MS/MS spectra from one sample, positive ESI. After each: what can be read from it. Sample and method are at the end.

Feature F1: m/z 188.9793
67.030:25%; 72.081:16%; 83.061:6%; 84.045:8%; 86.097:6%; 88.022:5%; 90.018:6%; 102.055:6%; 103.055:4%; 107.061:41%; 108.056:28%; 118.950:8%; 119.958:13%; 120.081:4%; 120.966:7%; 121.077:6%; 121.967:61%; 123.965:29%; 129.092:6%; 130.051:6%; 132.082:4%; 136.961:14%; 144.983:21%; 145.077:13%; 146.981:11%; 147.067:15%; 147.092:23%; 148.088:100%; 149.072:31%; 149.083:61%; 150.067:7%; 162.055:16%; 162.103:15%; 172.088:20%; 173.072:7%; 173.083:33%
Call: Unassigned. It comes off at 6.2 min.

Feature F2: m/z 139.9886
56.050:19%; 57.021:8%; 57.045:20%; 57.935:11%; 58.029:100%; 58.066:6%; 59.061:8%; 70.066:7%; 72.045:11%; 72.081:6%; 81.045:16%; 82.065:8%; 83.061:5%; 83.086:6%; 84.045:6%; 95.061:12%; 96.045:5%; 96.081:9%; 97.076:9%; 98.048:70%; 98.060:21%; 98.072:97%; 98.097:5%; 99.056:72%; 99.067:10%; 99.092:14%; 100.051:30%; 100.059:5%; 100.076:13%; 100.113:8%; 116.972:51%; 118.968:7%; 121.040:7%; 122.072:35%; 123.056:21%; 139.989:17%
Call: Unassigned. It comes off at 6.3 min.

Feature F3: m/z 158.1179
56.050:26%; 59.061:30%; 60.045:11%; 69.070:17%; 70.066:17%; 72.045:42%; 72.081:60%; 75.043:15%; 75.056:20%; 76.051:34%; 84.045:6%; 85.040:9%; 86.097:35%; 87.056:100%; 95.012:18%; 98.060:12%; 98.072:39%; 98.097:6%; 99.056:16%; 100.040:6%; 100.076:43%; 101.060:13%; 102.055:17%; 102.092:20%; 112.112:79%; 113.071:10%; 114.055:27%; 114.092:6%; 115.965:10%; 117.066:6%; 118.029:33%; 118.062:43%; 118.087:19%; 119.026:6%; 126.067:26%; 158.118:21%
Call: Ion C8H16NO2+, likely [M+H]+ of C8H15NO2; structure open. It comes off at 6.4 min.

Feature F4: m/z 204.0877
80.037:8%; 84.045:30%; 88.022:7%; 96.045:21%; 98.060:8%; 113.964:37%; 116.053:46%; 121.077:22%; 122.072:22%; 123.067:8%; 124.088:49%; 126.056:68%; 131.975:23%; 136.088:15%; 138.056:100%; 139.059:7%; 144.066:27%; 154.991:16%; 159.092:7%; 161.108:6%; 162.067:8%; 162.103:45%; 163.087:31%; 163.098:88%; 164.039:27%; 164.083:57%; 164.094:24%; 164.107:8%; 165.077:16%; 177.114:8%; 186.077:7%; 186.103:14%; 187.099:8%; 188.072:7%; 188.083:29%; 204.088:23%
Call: [M+H-H2O]+ of C8H15NO6; best candidate, uncertain: N-acetylglucosamine, CC(=O)NC1C(O)OC(CO)C(O)C1O. It comes off at 6.2 min.

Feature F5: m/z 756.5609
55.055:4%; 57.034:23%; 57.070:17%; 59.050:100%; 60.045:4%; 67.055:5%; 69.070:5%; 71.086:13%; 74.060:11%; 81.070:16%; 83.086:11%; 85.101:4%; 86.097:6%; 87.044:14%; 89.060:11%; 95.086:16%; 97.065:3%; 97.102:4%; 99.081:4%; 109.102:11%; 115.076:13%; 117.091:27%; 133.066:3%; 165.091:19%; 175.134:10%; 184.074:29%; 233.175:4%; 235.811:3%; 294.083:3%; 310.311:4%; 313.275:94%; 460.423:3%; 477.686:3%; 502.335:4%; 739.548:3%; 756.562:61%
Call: Probably HexCer 34:0;O4, C40H79NO10, as [M+Na]+. Another ion of the same compound would help confirm this. It comes off at 6.3 min.

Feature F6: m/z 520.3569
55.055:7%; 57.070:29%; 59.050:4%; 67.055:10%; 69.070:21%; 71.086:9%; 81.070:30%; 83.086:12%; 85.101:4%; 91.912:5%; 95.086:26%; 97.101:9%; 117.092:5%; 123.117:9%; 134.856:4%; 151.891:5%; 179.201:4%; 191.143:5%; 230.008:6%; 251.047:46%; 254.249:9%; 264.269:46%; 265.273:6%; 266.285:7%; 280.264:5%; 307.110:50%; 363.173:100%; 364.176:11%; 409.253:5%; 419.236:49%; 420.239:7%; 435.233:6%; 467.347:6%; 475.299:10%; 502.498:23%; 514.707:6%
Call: Ion formula probably C30H51NO4P+. It comes off at 6.4 min.

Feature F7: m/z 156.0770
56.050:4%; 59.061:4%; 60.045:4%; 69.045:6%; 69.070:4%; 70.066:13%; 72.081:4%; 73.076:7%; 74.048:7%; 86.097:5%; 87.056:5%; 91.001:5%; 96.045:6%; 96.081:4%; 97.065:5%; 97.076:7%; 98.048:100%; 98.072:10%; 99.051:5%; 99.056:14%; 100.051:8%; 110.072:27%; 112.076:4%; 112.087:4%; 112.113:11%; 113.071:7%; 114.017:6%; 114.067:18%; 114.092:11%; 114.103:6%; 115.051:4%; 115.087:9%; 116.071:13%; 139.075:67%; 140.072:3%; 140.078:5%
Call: Ion C6H10N3O2+, likely [M+H]+ of C6H9N3O2; structure open. It comes off at 6.3 min.

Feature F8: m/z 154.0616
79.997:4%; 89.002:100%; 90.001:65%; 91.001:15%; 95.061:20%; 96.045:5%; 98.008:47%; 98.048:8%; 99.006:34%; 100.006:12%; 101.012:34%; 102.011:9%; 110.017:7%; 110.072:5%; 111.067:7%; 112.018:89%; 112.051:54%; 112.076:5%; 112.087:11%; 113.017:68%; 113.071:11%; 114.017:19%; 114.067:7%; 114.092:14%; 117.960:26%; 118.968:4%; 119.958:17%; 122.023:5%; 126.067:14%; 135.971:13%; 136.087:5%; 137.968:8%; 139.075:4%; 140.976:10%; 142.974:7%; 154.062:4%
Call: Ion formula probably C6H8N3O2+. Some main peaks are unassigned, so the spectrum may be mixed. It comes off at 6.4 min.

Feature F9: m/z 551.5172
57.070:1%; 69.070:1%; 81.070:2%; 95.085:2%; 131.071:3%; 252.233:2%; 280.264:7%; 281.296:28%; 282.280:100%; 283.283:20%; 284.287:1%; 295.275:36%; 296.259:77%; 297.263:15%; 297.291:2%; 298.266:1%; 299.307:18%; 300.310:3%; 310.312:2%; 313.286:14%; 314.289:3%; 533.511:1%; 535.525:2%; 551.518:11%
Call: Fragments: 296.259 C18H34NO2+, 295.275 C18H35N2O+, 282.280 C18H36NO+. Ion formula probably C34H67N2O3+. It comes off at 6.3 min.

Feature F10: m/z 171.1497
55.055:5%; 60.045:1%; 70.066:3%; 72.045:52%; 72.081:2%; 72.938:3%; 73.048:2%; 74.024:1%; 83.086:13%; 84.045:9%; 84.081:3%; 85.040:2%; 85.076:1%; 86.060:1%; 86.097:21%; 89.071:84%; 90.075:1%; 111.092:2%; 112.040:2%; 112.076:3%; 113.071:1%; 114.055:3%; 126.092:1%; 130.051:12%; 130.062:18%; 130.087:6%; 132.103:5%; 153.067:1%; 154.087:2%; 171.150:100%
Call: Peaks explained: 89.071 C3H9N2O+, 72.045 C3H6NO+. Ion C9H19N2O+, likely [M+H]+ of C9H18N2O; structure open. It comes off at 6.3 min.
Candidates for C9H18N2O [M+H]+, with the chance of each: 3-Cyclohexyl-1,1-dimethylurea, CN(C)C(=O)NC1CCCCC1 0.45 | something else 0.55

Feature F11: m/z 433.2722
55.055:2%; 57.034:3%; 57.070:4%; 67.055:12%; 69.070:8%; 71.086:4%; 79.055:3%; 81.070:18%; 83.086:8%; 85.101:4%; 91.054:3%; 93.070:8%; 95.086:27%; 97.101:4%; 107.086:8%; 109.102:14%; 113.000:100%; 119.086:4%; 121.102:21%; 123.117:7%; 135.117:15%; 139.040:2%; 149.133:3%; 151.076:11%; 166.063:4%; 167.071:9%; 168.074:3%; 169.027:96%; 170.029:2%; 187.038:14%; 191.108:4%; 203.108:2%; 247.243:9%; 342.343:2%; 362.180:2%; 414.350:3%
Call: Peaks explained: 169.027 C4H10O5P+, 113.000 CH6O4P+, 95.086 C7H11+. Ion C22H42O6P+, likely [M+H]+ of C22H41O6P; structure open. It comes off at 6.2 min.
Candidates, with the chance of each: CCCCCCCCC=CCCCCCCCC(=O)OCC1COP(=O)(OC)O1 as [M+H]+ 0.26 | CCCCCC=CCC=CCCCCCCC=COCC(O)COP(=O)(O)OC as [M+H]+ (in silico) 0.09 | CCCCCCCCC=CCCCCCCCC(=O)OCC(O)COP(=O)(O)OC as [M+H-H2O]+ 0.03 | something else 0.62

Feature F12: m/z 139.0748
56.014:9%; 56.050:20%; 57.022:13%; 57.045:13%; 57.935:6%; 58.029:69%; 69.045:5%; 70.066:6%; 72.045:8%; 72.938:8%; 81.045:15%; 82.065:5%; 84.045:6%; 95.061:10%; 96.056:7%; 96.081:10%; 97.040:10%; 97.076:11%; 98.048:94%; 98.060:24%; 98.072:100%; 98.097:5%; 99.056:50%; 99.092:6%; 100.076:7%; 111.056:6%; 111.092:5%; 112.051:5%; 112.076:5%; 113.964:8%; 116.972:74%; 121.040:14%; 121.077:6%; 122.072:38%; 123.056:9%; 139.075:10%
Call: By mass alone: 122.072 C6H8N3+, 99.056 C4H7N2O+, 98.072 C4H8N3+, 98.060 C5H8NO+, 97.076 C5H9N2+, 97.040 C4H5N2O+, 95.061 C5H7N2+, 81.045 C4H5N2+. It comes off at 6.3 min.

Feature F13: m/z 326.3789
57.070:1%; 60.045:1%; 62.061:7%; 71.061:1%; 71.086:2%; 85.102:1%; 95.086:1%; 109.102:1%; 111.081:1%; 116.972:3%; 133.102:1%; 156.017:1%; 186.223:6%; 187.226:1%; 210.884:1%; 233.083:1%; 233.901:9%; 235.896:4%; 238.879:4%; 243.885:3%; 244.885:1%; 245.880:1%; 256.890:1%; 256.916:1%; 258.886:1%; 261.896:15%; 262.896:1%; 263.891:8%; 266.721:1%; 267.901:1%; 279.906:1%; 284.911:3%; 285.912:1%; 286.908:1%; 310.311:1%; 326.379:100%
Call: Ion formula C22H48N+; adduct and structure open. This scan alone may not settle the call. It comes off at 6.2 min.

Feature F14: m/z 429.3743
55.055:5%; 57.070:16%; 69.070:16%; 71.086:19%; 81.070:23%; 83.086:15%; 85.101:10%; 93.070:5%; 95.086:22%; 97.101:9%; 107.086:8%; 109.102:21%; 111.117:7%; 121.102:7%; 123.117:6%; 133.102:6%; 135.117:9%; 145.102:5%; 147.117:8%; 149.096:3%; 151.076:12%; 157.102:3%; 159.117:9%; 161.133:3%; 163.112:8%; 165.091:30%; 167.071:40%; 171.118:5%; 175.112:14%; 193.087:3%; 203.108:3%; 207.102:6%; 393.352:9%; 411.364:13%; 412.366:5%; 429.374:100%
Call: Ion formula C29H49O2+; adduct and structure open. Class: Steroids and steroid derivatives. It comes off at 6.2 min.

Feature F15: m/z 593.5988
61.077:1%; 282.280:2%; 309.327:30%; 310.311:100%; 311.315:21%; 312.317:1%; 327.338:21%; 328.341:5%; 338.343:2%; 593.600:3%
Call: Likely CCCCCCCCCCCCCCCCCC(=O)NCCNC(=O)CCCCCCCCCCCCCCCCC or a close isomer (C38H76N2O2, [M+H]+). Class: Fatty Acyls. It comes off at 6.3 min.
Candidates for C38H76N2O2 [M+H]+, with the chance of each: CCCCCCCCCCCCCCCCCC(=O)NCCNC(=O)CCCCCCCCCCCCCCCCC 0.75 | something else 0.25

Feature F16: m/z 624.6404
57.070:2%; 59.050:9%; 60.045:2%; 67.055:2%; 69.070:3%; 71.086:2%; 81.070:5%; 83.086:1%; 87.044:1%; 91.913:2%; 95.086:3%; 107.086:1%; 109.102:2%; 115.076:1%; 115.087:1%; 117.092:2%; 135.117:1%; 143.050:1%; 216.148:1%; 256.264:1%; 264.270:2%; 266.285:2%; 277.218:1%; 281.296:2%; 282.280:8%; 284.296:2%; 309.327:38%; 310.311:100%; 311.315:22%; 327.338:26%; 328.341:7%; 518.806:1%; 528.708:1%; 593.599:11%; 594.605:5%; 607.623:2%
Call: Losses from the precursor: CH5N to 593.599. By mass alone: 81.070 C6H9+, 59.050 C3H7O+. It comes off at 6.4 min.

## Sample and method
Sample origin: Mus musculus
MS platform: Q-Exactive
Sample: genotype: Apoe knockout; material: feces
Dataset: ApoEKO IHC mousegut
MassIVE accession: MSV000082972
